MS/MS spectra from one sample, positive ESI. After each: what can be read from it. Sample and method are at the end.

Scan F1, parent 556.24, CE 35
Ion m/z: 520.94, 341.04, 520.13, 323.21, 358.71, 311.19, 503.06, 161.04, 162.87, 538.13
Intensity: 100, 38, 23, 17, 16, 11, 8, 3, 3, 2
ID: Ion formula probably C26H38NO12+. This spectrum alone may not be enough to confirm it. RT = 2312 s

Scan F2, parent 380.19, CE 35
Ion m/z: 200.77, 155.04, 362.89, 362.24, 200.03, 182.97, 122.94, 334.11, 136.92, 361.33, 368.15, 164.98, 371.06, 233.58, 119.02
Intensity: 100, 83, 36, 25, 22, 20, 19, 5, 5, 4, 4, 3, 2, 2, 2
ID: Ion formula probably C16H30NO9+. This spectrum alone may not be enough to confirm it. RT = 2297 s

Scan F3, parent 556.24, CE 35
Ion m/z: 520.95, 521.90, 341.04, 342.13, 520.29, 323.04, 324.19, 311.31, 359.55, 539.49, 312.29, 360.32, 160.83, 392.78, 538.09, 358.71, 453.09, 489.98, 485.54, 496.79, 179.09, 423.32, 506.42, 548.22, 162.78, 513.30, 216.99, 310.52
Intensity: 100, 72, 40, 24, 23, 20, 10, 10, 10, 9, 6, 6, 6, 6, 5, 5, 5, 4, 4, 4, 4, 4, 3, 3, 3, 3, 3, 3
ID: Ion formula probably C26H38NO12+. This spectrum alone may not be enough to confirm it. RT = 2282 s

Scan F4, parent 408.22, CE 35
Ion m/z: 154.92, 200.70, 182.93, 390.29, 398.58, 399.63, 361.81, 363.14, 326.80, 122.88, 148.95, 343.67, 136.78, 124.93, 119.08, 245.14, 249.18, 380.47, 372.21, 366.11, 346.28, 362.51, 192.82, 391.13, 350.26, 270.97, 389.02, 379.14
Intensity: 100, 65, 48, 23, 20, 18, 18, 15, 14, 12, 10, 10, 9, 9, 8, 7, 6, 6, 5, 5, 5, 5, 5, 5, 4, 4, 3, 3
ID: Ion formula probably C18H34NO9+. This spectrum alone may not be enough to confirm it. RT = 2294 s

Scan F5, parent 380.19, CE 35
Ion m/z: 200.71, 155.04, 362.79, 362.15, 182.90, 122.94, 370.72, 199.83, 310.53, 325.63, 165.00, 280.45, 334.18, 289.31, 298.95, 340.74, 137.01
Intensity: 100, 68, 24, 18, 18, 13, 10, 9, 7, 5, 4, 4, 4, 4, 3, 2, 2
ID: Ion formula probably C16H30NO9+. This spectrum alone may not be enough to confirm it. RT = 2289 s

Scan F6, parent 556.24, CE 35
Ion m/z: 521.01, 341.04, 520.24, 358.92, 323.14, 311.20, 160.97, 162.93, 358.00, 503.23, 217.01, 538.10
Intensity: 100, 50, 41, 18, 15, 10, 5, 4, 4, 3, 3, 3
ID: Ion formula probably C26H38NO12+. This spectrum alone may not be enough to confirm it. RT = 2309 s

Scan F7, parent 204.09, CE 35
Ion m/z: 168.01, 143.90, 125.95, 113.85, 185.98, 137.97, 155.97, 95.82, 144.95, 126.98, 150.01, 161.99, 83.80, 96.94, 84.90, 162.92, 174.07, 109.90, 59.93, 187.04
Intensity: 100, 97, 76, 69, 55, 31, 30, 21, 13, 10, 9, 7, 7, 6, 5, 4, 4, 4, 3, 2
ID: Ion formula probably C8H14NO5+. This spectrum alone may not be enough to confirm it. RT = 2304 s

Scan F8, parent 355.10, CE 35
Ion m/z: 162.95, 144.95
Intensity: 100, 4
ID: Ion formula probably C16H19O9+. This spectrum alone may not be enough to confirm it. RT = 2304 s

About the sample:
The study covers: Daucus carota, Capsicum annuum, Malus pumila, Brassica oleracea var. italica
Instrument: LTQ-FT (Thermo Fisher Scientific)
Sample: isolate: KDRI2022_SE62_KP003; organism: Daucus carota; tissue: root
Title: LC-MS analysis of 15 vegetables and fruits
